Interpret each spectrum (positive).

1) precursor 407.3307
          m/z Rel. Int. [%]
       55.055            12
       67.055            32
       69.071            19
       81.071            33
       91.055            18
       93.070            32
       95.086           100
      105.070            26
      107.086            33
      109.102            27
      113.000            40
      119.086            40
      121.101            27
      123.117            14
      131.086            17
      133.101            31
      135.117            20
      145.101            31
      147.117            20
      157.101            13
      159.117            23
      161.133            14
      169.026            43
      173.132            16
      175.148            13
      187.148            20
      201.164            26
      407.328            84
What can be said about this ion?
Low-mass fragments fit 173.132 C13H17+, 161.133 C12H17+, 159.117 C12H15+, 157.101 C12H13+, 147.117 C11H15+, 145.101 C11H13+, 135.117 C10H15+, 133.101 C10H13+, 131.086 C10H11+, 123.117 C9H15+, 121.101 C9H13+, 119.086 C9H11+, 109.102 C8H13+, 107.086 C8H11+, 105.070 C8H9+, 95.086 C7H11+, 93.070 C7H9+, 91.055 C7H7+. Often a marker: 91.055 (benzyl or tropylium); isomers are possible. No confident formula. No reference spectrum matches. Collision energy 27.5.

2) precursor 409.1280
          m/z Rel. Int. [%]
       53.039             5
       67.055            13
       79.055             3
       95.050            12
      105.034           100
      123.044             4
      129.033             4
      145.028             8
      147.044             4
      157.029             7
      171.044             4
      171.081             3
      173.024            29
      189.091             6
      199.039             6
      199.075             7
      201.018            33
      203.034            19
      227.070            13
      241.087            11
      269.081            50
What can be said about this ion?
C23H21O7+; most likely C23H20O7 as [M+H]+. No structure assigned. Confidence 0.82. Collision energy 27.5.
Peaks: 269.081 C16H13O4+; 241.087 C15H13O3+; 227.070 C14H11O3+; 203.034 C11H7O4+; 199.075 C13H11O2+; 199.039 C12H7O3+; 189.091 C12H13O2+; 145.028 C9H5O2+; 105.034 C7H5O+; 95.050 C6H7O+; 67.055 C5H7+; 53.039 C4H5+

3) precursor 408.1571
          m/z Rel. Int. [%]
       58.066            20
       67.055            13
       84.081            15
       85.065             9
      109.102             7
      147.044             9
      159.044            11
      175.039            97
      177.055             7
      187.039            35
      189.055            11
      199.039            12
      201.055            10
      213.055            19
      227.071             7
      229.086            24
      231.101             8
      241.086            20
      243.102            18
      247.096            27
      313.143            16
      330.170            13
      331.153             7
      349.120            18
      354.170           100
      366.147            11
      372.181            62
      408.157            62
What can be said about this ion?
Best ion formula, uncertain: C21H27ClNO5+. Confidence 0.59. Collision energy 27.5.
Peaks: 408.157 C21H27ClNO5+ (precursor); 372.181 C21H26NO5+ loss of HCl; 366.147 C19H25ClNO4+ loss of C2H2O; 354.170 C21H24NO4+ loss of H3ClO; 349.120 C19H22ClO4+ loss of C2H5NO; 330.170 C19H24NO4+ loss of C2H3ClO; 313.143 C19H21O4+ loss of C2H6ClNO; 247.096 C14H15O4+; 243.102 C15H15O3+; 241.086 C15H13O3+; 231.101 C14H15O3+; 229.086 C14H13O3+; 227.071 C14H11O3+; 213.055 C13H9O3+; 201.055 C12H9O3+; 199.039 C12H7O3+; 189.055 C11H9O3+; 187.039 C11H7O3+; 177.055 C10H9O3+; 175.039 C10H7O3+; 159.044 C10H7O2+; 147.044 C9H7O2+; 109.102 C8H13+; 85.065 C5H9O+; 84.081 C5H10N+; 67.055 C5H7+; 58.066 C3H8N+

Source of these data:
Study organism: Citrus trifoliata
Instrument: Q Exactive
Title: Reference metabolome of Citrus trifoliata, several tissues, redundant spectra removed
